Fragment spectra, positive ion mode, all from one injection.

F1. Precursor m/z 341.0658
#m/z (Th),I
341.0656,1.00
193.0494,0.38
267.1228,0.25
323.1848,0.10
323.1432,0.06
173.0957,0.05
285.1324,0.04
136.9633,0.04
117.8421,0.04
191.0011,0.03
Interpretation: Ion formula probably C18H13O7+. A better scan would help confirm this. The spectrum may be mixed. tR 154 s. Energy setting: 23.

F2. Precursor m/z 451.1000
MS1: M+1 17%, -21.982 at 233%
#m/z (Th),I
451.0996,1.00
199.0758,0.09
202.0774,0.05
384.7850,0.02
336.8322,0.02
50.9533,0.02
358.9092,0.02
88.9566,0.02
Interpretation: Tentative formulas, best first: C22H20NaO9+ (45% of fragment height). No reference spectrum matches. tR 185 s. Energy setting: 23.

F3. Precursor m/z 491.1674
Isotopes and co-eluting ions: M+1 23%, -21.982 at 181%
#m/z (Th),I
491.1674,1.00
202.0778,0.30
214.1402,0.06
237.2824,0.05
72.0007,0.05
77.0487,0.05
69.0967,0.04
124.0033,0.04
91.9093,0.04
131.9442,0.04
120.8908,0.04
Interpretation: Ion formula probably C26H28NaO8+. Another ion of the same compound would help confirm this. tR 187 s. Energy setting: 23.

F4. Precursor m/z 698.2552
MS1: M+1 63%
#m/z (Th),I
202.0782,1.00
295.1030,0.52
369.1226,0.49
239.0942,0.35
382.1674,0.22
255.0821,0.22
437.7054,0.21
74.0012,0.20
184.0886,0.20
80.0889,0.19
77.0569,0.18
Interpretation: Tentative formulas, best first: C34H40N3O13+ (71% of fragment height). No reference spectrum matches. tR 190 s. Energy setting: 23.

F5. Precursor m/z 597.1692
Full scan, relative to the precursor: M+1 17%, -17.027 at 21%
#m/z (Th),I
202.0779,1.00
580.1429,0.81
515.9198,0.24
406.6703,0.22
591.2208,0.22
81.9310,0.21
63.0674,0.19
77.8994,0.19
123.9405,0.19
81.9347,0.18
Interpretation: Mass differences fit NH3 to 580.1429. Tentative formulas, best first: C33H29N2O7S+ (34% of fragment height); C27H30N2NaO12+ (34% of fragment height). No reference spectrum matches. tR 193 s. Energy setting: 23.

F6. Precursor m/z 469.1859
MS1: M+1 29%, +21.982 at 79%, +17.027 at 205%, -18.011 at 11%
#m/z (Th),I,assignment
401.1230,1.00,C21H21O8+ (C5H8 lost)
469.1844,0.84,precursor
235.0967,0.43,C13H15O4+
202.0777,0.25,C16H10+•
69.0698,0.24,C5H9+
184.0731,0.24,C9H12O4+•
383.1132,0.09,C21H19O7+ (C5H10O lost)
217.0863,0.09,C13H13O3+
104.1067,0.07,
199.0758,0.07,C13H11O2+
303.1589,0.05,C18H23O4+
149.0237,0.05,C8H5O3+
266.0305,0.05,
450.7515,0.05,
101.9870,0.05,
198.8788,0.04,
245.2254,0.04,
Interpretation: Ion formula probably C26H29O8+. (p = 0.83). tR 193 s. Energy setting: 23.
Possible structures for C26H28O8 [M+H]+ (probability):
- 0.10 CC1(C)COC(=O)c2ccc(cc2)C(=O)OCC(C)(C)COC(=O)c2ccc(cc2)C(=O)OC1
- 0.90 other

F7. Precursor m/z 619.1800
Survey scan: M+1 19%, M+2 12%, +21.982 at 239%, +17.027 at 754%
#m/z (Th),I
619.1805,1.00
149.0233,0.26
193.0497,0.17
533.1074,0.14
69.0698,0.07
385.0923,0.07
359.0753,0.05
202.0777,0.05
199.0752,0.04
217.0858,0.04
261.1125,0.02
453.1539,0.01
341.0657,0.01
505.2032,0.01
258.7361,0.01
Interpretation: Tentative formulas, best first: C33H31O12+ (91% of fragment height). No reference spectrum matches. tR 197 s. Energy setting: 23.

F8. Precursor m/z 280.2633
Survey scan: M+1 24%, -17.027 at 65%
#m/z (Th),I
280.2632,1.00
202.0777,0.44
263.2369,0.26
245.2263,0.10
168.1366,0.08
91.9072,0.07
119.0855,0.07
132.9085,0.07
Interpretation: Ion formula probably C18H34NO+. tR 204 s. Energy setting: 23.

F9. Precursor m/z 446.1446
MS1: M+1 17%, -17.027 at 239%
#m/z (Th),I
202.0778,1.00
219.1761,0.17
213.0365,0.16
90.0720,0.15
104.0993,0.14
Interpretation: Tentative formulas, best first: C21H24F3KN3O2+ (85% of fragment height). The first would be C21H24F3N3O2 as [M+K]+. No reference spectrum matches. tR 206 s. Energy setting: 23.

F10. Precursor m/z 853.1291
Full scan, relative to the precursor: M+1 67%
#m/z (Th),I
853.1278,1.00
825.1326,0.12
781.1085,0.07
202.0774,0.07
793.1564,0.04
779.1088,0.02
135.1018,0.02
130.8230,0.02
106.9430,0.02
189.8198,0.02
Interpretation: Mass differences fit CO to 825.1326. Formula: undetermined. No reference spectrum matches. tR 214 s. Energy setting: 23.

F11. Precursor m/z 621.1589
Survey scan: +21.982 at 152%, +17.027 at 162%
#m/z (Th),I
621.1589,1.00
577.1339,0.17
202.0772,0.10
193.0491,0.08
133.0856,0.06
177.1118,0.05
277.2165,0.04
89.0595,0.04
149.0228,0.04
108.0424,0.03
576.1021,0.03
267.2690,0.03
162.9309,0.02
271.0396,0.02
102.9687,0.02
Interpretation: Mass differences fit C2H7N to 576.1021. Formula: undetermined. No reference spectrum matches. tR 225 s. Energy setting: 23.

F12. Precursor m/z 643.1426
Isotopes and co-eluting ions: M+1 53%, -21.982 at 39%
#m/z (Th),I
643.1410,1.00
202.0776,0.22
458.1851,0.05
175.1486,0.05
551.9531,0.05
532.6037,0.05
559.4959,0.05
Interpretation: Tentative formulas, best first: C32H28NaO13+ (59% of fragment height). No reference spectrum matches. tR 239 s. Energy setting: 23.

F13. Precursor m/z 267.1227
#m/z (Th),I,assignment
267.1226,1.00,precursor
107.0491,0.17,C7H7O+
202.0776,0.07,
101.0596,0.06,C5H9O2+
83.0492,0.06,C5H7O+
161.0815,0.02,C7H13O4+
221.1329,0.02,
145.9317,0.02,
51.0509,0.02,
79.0231,0.02,
Interpretation: Ion C14H19O5+, likely [M+H]+ of C14H18O5; structure open. (p = 0.75). tR 246 s. Energy setting: 23.
Possible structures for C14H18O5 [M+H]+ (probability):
- 0.09 COC1CC(O)C2OC(c3ccccc3)OCC2O1
- 0.08 Methyl 4,6-O-benzylidene-3-deoxy-a-glucopyranoside, COC1OC2COC(c3ccccc3)OC2CC1O
- 0.05 CC1OC2COC(c3ccccc3)OC2C(O)C1O
- 0.04 O=C(CCc1ccc(O)cc1)OCC1(CO)COC1 (in silico)
- 0.03 [5-(hydroxymethyl)-2-phenyl-1,3-dioxan-5-yl]methyl acetate, CC(=O)OCC1(CO)COC(c2ccccc2)OC1 (in silico)
- 0.71 other

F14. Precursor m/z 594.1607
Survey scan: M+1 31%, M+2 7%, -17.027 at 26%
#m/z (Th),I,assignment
577.1335,1.00,C30H25O12+ (NH3 lost)
184.0733,0.08,
202.0780,0.07,
Interpretation: Ion formula probably C30H28NO12+. (p = 0.72). tR 254 s. Energy setting: 23.

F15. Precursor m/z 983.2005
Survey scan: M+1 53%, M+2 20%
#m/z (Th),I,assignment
202.0771,1.00,C16H10+•
983.1995,0.21,precursor
358.3993,0.21,
586.3836,0.19,
133.9106,0.19,
Interpretation: Likely O=C1OCCOC(=O)c2ccc(cc2)C(=O)OCCOC(=O)c2ccc(cc2)C(=O)OCCOC(=O)c2ccc(cc2)C(=O)OCCOC(=O)c2ccc(cc2)C(=O)OCCOC(=O)c2ccc1cc2 (C50H40O20, [M+Na]+). Another ion of the same compound would help confirm this. (p = 0.75). tR 256 s. Energy setting: 23.

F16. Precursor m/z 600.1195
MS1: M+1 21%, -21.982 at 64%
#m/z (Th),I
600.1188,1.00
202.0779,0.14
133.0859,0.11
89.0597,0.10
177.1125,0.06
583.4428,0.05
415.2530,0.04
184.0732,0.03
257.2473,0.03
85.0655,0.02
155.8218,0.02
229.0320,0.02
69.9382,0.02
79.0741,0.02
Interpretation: Formula: undetermined. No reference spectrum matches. tR 266 s. Energy setting: 23.

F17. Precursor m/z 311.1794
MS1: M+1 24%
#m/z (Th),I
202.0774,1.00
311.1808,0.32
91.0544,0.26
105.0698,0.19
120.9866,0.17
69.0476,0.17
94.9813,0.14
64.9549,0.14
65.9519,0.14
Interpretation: Tentative formulas, best first: C24H23+ (50% of fragment height). Assuming C24H23+: main product ions: 105.0698 C8H9+, 91.0544 C7H7+. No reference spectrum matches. tR 268 s. Energy setting: 23.

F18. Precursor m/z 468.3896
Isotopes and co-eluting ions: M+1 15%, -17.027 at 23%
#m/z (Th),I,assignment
451.3637,1.00,C24H51O7+ (NH3 lost)
202.0781,0.94,
283.1751,0.68,C12H27O7+
89.0598,0.57,
133.0860,0.46,
203.0835,0.35,
136.0474,0.27,
150.9009,0.27,
131.1118,0.25,
Interpretation: Tentatively Hexaethylene glycol monododecyl ether, CCCCCCCCCCCCOCCOCCOCCOCCOCCOCCO or a related isomer (C24H50O7, [M+NH4]+). (p = 0.57). tR 270 s. Energy setting: 23.
Possible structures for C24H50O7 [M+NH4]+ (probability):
- 0.57 Hexaethylene glycol monododecyl ether, CCCCCCCCCCCCOCCOCCOCCOCCOCCOCCO
- 0.43 other

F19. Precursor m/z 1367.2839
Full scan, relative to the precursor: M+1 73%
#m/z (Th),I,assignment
1367.2842,1.00,precursor
202.0773,0.01,C16H10+•
1350.3152,0.01,
Interpretation: Tentatively O=C1OCCOC(=O)c2ccc(cc2)C(=O)OCCOC(=O)c2ccc(cc2)C(=O)OCCOC(=O)c2ccc(cc2)C(=O)OCCOC(=O)c2ccc(cc2)C(=O)OCCOC(=O)c2ccc(cc2)C(=O)OCCOC(=O)c2ccc(cc2)C(=O)OCCOC(=O)c2ccc1cc2 or a related isomer (C70H56O28, [M+Na]+). Another ion of the same compound would help confirm this. (p = 0.51). tR 274 s. Energy setting: 23.

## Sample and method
Sample origin: Homo sapiens
MS platform: Thermo Orbitrap Exploris 240
Preparation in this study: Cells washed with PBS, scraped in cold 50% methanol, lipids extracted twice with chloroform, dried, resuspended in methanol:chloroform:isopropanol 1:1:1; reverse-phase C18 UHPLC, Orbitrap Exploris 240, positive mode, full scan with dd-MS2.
Strain: HFF-hTERT fibroblasts
Time: 24 hours post infection
Material: cultured fibroblast cells
Treatment: HCMV infection (TB40/E-GFP)
Data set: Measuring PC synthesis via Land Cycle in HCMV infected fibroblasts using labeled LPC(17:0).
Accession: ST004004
